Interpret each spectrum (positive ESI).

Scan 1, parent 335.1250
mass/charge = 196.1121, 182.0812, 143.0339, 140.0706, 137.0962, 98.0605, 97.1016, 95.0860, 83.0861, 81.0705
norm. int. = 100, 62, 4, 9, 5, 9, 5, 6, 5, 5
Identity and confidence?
Small ions: 140.0706 C7H10NO2+, 98.0605 C5H8NO+, 97.1016 C7H13+, 95.0860 C7H11+. No formula scored well. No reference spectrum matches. RT 754 s.

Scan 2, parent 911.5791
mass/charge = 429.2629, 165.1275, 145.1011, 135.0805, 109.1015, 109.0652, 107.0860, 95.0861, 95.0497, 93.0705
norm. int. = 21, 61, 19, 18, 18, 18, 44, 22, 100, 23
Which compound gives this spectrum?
Small ions: 165.1275 C11H17O+, 145.1011 C11H13+, 135.0805 C9H11O+, 109.1015 C8H13+, 109.0652 C7H9O+, 107.0860 C8H11+, 95.0861 C7H11+, 95.0497 C6H7O+, 93.0705 C7H9+. No formula scored well. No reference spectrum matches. RT 757 s.

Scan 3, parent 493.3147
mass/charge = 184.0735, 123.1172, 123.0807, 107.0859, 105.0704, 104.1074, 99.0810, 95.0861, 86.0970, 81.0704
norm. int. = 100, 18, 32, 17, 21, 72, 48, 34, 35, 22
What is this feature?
Small ions: 123.1172 C9H15+, 123.0807 C8H11O+, 107.0859 C8H11+, 105.0704 C8H9+, 104.1074 C5H14NO+, 99.0810 C6H11O+, 95.0861 C7H11+, 86.0970 C5H12N+, 81.0704 C6H9+. Often a marker: 104.1074 (choline); isomers are possible. No formula scored well. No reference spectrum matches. RT 758 s.

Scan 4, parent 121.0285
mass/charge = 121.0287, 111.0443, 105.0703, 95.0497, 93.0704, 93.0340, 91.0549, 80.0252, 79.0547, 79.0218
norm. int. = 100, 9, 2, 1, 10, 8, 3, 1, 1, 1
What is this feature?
Ion formula C7H5O2+; adduct and structure open. RT 758 s.

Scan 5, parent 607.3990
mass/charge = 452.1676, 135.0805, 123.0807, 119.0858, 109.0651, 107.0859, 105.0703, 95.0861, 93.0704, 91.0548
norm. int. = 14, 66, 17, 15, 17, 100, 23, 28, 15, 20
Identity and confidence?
Formula candidates: C38H55O6+ 0.82. Top candidate: [M+H]+ of C38H54O6. Assuming C38H55O6+: fragments: 135.0805 C9H11O+, 123.0807 C8H11O+, 119.0858 C9H11+, 109.0651 C7H9O+, 107.0859 C8H11+, 105.0703 C8H9+, 95.0861 C7H11+, 93.0704 C7H9+, 91.0548 C7H7+. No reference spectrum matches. RT 760 s.

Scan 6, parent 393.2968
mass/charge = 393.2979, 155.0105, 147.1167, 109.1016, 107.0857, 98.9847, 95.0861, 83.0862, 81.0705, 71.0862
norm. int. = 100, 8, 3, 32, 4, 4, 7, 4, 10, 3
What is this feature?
Best ion formula, uncertain: C22H42NaO4+. Estimated probability 0.59. RT 762 s.
Peaks:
m/z 393.2979 C22H42NaO4+ precursor
m/z 147.1167 C11H15+
m/z 109.1016 C8H13+
m/z 107.0857 C8H11+
m/z 95.0861 C7H11+
m/z 83.0862 C6H11+
m/z 81.0705 C6H9+
m/z 71.0862 C5H11+

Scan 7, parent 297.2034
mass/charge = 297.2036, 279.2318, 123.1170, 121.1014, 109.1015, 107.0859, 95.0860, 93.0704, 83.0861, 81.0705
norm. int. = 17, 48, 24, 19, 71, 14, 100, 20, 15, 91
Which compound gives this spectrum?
Small ions: 95.0860 C7H11+, 93.0704 C7H9+, 83.0861 C6H11+, 81.0705 C6H9+. Formula candidates: C15H30NaO4+ 0.10. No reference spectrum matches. RT 765 s.

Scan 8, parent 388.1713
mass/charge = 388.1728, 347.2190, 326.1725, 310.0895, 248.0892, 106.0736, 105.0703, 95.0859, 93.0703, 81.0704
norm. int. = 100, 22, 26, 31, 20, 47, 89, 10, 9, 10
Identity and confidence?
Small ions: 105.0703 C8H9+, 95.0859 C7H11+, 93.0703 C7H9+, 81.0704 C6H9+. No formula scored well. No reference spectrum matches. RT 765 s.

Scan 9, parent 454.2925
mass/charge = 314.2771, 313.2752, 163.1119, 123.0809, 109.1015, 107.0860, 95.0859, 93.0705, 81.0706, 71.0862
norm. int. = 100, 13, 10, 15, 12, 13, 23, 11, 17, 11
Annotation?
Best ion formula, uncertain: C21H45NO7P+. Estimated probability 0.81. RT 766 s.
Peaks:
m/z 313.2752 C19H37O3+
m/z 163.1119 C11H15O+
m/z 123.0809 C8H11O+
m/z 109.1015 C8H13+
m/z 107.0860 C8H11+
m/z 95.0859 C7H11+
m/z 93.0705 C7H9+
m/z 81.0706 C6H9+
m/z 71.0862 C5H11+

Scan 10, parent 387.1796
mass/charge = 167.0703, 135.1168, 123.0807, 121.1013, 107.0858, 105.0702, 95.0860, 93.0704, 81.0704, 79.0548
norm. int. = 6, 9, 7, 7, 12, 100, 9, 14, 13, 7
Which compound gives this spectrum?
Best ion formula, uncertain: C22H27O6+. Estimated probability 0.81. RT 767 s.
Peaks:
m/z 167.0703 C9H11O3+
m/z 135.1168 C10H15+
m/z 123.0807 C8H11O+
m/z 121.1013 C9H13+
m/z 107.0858 C8H11+
m/z 105.0702 C8H9+
m/z 95.0860 C7H11+
m/z 93.0704 C7H9+
m/z 81.0704 C6H9+
m/z 79.0548 C6H7+

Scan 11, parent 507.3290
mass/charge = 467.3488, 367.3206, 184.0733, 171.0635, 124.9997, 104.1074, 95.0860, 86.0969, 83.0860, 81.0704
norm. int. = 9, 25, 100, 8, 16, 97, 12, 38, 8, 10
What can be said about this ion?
Small ions: 104.1074 C5H14NO+, 95.0860 C7H11+, 86.0969 C5H12N+, 83.0860 C6H11+, 81.0704 C6H9+. Often a marker: 104.1074 (choline); isomers are possible. No formula scored well. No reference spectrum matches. RT 767 s.

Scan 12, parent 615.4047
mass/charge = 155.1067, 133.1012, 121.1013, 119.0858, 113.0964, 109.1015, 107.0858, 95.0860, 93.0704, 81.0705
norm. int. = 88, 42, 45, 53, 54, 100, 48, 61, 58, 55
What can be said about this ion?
C40H55O5+; most likely C40H54O5 as [M+H]+. No structure assigned. Estimated probability 0.79. RT 768 s.
Peaks:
m/z 155.1067 C9H15O2+
m/z 133.1012 C10H13+
m/z 121.1013 C9H13+
m/z 119.0858 C9H11+
m/z 113.0964 C7H13O+
m/z 109.1015 C8H13+
m/z 107.0858 C8H11+
m/z 95.0860 C7H11+
m/z 93.0704 C7H9+
m/z 81.0705 C6H9+

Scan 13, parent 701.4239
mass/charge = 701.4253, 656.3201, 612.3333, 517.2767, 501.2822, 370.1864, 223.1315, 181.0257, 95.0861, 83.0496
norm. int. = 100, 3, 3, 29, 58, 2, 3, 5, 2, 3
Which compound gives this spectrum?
Best ion formula, uncertain: C38H62NaO10+. Estimated probability 0.51. RT 769 s.
Peaks:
m/z 701.4253 C38H62NaO10+ precursor
m/z 517.2767 C27H42NaO8+
m/z 501.2822 C27H42NaO7+
m/z 223.1315 C11H20NaO3+
m/z 181.0257 C10H6NaO2+
m/z 95.0861 C7H11+
m/z 83.0496 C5H7O+

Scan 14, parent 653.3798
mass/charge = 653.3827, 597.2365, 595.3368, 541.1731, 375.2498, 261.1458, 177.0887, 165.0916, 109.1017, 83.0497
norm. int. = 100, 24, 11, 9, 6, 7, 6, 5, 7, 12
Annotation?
Small ions: 165.0916 C10H13O2+, 109.1017 C8H13+, 83.0497 C5H7O+. No formula scored well. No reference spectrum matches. RT 775 s.

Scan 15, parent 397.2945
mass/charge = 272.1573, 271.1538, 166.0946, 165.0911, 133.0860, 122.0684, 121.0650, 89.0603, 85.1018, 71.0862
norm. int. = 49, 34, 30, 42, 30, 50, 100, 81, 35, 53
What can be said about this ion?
Tentatively nonoxynol 4, CCCCCCCCCc1ccc(OCCOCCOCCOCCO)cc1 or a related isomer (C23H40O5, [M+H]+). Estimated probability 0.51. RT 776 s.
Possible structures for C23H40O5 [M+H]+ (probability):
nonoxynol 4, CCCCCCCCCc1ccc(OCCOCCOCCOCCO)cc1 (0.28)
CCCCCCC(C)(C)c1ccc(OCCOCCOCCOCCO)cc1 (0.09)
something else (0.63)
Peaks:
m/z 271.1538 C14H23O5+
m/z 165.0911 C10H13O2+
m/z 121.0650 C8H9O+
m/z 85.1018 C6H13+
m/z 71.0862 C5H11+

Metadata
The study covers: Fungi, Bacteria, Eukaryota
Preparation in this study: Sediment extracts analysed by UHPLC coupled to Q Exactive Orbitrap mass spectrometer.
Method: UHPLC Q Exactive Orbitrap
Material: ocean sediment
Title: Ocean Sediments
Repository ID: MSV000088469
